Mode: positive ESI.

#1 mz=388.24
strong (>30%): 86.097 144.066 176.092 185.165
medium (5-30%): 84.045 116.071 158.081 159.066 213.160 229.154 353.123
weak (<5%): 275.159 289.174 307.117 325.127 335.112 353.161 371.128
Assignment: Fragments with one fitting formula: 159.066 C7H11O4+, 158.081 C7H12NO3+, 144.066 C6H10NO3+, 116.071 C5H10NO2+, 86.097 C5H12N+, 84.045 C4H6NO+. Possible markers: 86.097 (leucine or isoleucine immonium). RT 4.4 min.

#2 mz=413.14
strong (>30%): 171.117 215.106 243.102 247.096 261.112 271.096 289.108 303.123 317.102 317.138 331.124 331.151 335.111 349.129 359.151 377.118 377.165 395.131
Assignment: Likely calcium adduct ion: CaC14H31NO8S+. RT 4.6 min.

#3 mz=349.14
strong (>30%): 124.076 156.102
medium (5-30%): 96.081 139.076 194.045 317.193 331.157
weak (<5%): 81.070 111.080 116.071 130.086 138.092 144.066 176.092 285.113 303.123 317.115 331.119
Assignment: Fragments with one fitting formula: 156.102 C8H14NO2+, 124.076 C7H10NO+, 96.081 C6H10N+. RT 4.8 min.

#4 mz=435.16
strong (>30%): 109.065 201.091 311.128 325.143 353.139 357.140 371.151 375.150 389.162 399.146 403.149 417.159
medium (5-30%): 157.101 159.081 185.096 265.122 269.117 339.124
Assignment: Likely metal adduct ion. RT 4.7 min.

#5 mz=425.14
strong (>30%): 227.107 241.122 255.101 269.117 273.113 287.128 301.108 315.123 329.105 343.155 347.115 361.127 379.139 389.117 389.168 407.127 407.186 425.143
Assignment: Likely calcium adduct ion: CaC15H31NO8S+. RT 4.7 min.

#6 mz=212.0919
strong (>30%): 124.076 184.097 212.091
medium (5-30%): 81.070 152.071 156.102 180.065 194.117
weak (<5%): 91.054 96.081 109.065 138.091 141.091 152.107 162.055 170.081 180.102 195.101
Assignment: Fragments with one fitting formula: 156.102 C8H14NO2+, 152.071 C8H10NO2+, 124.076 C7H10NO+, 81.070 C6H9+. RT 4.7 min.

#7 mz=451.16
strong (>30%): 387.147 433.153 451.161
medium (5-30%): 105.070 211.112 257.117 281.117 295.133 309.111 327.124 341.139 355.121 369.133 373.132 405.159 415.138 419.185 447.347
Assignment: Fragments with one fitting formula: 105.070 C8H9+. RT 4.4 min.

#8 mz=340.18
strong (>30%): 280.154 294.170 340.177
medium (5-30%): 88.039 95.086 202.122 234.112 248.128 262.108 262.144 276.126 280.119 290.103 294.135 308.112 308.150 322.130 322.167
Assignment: Likely calcium adduct ion: CaC16H30NO4+. RT 4.5 min.

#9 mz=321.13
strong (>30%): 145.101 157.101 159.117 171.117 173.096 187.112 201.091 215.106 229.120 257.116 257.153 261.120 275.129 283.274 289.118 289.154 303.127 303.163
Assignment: Fragments with one fitting formula: 171.117 C13H15+, 159.117 C12H15+. RT 4.6 min.

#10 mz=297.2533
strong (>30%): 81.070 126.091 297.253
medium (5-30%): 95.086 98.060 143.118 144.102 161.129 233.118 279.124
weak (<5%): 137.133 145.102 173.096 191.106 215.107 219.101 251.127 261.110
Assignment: Fragments with one fitting formula: 161.129 C7H17N2O2+, 144.102 C7H14NO2+, 143.118 C7H15N2O+, 126.091 C7H12NO+, 98.060 C5H8NO+, 95.086 C7H11+, 81.070 C6H9+. RT 4.5 min.

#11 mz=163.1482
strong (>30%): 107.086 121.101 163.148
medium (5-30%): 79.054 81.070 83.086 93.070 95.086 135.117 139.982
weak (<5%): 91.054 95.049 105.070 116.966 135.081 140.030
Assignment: Fragments with one fitting formula: 135.117 C10H15+, 121.101 C9H13+, 107.086 C8H11+, 95.086 C7H11+, 93.070 C7H9+, 91.054 C7H7+, 83.086 C6H11+, 81.070 C6H9+, 79.054 C6H7+. RT 4.7 min.

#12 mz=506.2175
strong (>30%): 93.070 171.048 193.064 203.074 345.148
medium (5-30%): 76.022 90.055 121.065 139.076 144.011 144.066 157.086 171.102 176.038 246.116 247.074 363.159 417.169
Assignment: Fragments with one fitting formula: 171.102 C9H15O3+, 144.066 C6H10NO3+, 121.065 C8H9O+, 93.070 C7H9+, 90.055 C3H8NO2+. RT 4.7 min.

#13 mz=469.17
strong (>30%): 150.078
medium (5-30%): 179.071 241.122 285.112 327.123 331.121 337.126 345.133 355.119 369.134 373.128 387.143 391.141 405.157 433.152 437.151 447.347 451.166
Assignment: Fragments with one fitting formula: 150.078 C6H8N5+. RT 4.6 min.

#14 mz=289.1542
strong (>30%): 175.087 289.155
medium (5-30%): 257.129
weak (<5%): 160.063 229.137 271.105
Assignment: Not annotated. RT 4.5 min.

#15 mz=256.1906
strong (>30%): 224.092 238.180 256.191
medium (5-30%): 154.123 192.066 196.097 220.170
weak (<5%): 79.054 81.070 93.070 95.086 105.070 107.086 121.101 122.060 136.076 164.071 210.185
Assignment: Fragments with one fitting formula: 154.123 C9H16NO+, 95.086 C7H11+, 93.070 C7H9+. RT 4.7 min.

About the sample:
Source given for the study: environmental samples
Instrument: Q Exactive
Study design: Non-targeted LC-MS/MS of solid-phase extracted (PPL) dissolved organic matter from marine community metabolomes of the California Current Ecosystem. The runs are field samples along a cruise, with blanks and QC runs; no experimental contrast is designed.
Material: seawater dissolved organic matter
Extract: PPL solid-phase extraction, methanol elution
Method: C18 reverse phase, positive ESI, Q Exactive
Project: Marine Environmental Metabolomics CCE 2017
